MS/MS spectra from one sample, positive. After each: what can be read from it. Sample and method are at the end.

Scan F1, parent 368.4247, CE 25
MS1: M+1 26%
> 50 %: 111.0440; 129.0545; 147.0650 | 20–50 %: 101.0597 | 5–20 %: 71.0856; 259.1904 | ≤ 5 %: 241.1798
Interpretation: Fragments with one fitting formula: 129.0545 C6H9O3+, 111.0440 C6H7O2+, 101.0597 C5H9O2+, 71.0856 C5H11+. Retention 22.5 min.

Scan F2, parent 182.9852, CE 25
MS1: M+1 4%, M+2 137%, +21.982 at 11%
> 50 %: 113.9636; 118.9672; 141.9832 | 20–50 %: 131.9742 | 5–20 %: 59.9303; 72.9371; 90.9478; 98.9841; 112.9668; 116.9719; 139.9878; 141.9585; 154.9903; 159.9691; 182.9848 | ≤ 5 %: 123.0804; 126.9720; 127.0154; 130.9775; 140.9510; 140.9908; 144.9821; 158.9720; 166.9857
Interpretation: Likely inorganic or metal-containing ion. (p = 0.80). Retention 22.0 min.

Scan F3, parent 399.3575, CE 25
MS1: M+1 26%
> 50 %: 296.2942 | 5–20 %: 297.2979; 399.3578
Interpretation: Likely pendecamaine, CCCCCCCCCCCCCCCC(=O)NCCC[N+](C)(C)CC(=O)[O-] or a close isomer (C23H46N2O3, [M+H]+). Class: Carboxylic acids and derivatives. (p = 0.80). Retention 21.8 min.
Ranked candidates for C23H46N2O3 [M+H]+: pendecamaine, CCCCCCCCCCCCCCCC(=O)NCCC[N+](C)(C)CC(=O)[O-], p=0.80; something else, p=0.20

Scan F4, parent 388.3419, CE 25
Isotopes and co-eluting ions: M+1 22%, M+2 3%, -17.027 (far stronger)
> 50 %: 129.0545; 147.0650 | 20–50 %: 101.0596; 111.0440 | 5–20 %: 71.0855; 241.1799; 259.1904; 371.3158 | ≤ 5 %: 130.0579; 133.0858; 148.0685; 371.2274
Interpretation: Neutral losses: NH3 to 371.3158. Likely Di(2-ethylhexyl) adipate, CCCCC(CC)COC(=O)CCCCC(=O)OCC(CC)CCCC (C22H42O4, [M+NH4]+). Class: Fatty Acyls. (p = 0.81). Retention 22.6 min.
Ranked candidates for C22H42O4 [M+NH4]+: Di(2-ethylhexyl) adipate, CCCCC(CC)COC(=O)CCCCC(=O)OCC(CC)CCCC, p=0.81; Dioctyl adipate, CCCCCCCCOC(=O)CCCCC(=O)OCCCCCCCC, p=0.07; something else, p=0.12

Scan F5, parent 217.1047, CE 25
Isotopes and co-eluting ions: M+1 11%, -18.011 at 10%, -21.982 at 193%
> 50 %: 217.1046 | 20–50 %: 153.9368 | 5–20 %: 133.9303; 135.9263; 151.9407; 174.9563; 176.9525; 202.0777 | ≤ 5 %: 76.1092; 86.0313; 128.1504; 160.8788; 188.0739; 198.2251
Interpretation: Likely inorganic or metal-containing ion. (p = 0.80). Retention 20.7 min.

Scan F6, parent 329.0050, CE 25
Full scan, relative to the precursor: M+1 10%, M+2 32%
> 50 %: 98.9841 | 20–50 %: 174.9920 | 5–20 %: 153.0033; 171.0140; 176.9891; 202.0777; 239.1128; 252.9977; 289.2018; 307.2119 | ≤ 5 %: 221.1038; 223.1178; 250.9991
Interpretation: Likely formula C9H18Cl3O4P ([M+H]+, ion C9H19Cl3O4P+). Class: Organic phosphoric acids and derivatives. The selected precursor is its M+2 isotope peak. (p = 0.73). Retention 21.7 min.

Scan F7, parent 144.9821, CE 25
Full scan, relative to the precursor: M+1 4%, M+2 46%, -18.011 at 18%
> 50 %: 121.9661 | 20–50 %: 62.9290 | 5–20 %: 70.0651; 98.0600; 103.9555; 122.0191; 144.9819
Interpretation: Likely inorganic or metal-containing ion. (p = 0.80). Retention 21.3 min.

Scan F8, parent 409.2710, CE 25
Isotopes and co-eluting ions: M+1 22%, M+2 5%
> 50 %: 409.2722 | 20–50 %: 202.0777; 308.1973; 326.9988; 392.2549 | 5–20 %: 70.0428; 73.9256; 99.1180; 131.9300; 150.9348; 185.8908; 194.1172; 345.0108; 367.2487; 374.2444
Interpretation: The ion is C22H42KO4+. Another ion of the same compound would help confirm this. Retention 21.9 min.

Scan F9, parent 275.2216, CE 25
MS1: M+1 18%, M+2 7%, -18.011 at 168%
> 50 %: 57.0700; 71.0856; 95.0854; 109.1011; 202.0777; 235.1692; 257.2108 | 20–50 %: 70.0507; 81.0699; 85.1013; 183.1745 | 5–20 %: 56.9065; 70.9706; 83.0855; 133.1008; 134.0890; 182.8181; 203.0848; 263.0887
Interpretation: Neutral losses: H2O to 257.2108. Probably MG 12:0, C15H30O4, as [M+H]+. (p = 0.88). Retention 22.6 min.

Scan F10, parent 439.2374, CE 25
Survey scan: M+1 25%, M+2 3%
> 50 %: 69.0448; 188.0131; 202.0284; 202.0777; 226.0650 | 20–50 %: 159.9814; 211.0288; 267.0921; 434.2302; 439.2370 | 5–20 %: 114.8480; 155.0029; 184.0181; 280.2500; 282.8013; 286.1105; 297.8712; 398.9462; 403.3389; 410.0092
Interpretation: Fragments with one fitting formula: 69.0448 C3H5N2+. Candidate ion formulas, none certain: C21H35N4O4S+ (71% of fragment height). Retention 21.9 min.

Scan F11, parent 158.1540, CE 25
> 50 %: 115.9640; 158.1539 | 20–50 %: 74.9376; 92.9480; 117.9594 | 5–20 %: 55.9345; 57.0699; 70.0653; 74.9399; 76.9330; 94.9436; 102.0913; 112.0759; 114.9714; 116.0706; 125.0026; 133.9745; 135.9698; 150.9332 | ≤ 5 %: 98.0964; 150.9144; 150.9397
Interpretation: Neutral losses: C4H8 to 102.0913. Ion formula probably C9H20NO+. This spectrum alone may not be enough to confirm it. Some main peaks are unassigned, so the spectrum may be mixed. The spectrum may be mixed. Retention 20.8 min.

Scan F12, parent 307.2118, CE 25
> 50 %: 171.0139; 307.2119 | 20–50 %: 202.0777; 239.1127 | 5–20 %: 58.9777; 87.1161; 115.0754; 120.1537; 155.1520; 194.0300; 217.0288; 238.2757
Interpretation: Fragments with one fitting formula: 115.0754 C6H11O2+, 87.1161 C6H15+. The spectrum may be mixed. Retention 21.7 min.

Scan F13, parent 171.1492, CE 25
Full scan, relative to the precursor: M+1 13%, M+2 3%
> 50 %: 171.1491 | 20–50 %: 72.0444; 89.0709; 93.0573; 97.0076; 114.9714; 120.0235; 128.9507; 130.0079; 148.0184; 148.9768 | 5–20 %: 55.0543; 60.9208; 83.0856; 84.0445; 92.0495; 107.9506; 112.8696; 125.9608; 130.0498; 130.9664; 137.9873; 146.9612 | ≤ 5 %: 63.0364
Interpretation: Ion formula probably C9H19N2O+. This spectrum alone may not be enough to confirm it. Retention 21.3 min.

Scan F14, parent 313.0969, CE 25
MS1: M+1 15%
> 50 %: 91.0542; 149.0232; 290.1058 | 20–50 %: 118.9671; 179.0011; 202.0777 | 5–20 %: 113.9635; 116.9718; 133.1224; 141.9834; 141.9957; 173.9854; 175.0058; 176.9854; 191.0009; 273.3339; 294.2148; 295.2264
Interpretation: Fragments with one fitting formula: 133.1224 C7H17O2+, 91.0542 C7H7+. Commonly read as 91.0542 (benzyl or tropylium), though other structures fit. Retention 21.9 min.

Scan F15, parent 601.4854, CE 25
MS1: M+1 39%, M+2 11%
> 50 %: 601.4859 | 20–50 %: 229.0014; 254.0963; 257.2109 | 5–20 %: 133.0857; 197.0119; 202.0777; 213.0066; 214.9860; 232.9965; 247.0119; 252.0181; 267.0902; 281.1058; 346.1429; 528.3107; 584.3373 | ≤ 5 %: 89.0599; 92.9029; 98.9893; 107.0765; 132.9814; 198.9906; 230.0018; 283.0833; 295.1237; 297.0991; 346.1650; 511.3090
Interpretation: Fragments with one fitting formula: 133.0857 C6H13O3+, 89.0599 C4H9O2+. Commonly read as 133.0857 (polyethylene glycol unit), 89.0599 (polyethylene glycol unit), though other structures fit. Retention 22.6 min.

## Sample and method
Organism or sample type: Homo sapiens
Instrument: Thermo Fisher Scientific Orbitrap Fusion
Sample metadata: extract: methanol; clinical group: maternal vitamin D sufficient (25-D >45 ng/mL); material: breast milk; vitamin d status: High; chromatography: Reversed phase; Phenomenex Luna C18 (100 mm x 1 mm, 3-micron, 100 angstrom Pore)
Study: Maternal Vitamin D Status Influences Neuroactive Metabolites in Breast Milk and Shapes the Infant Gut Metabolome
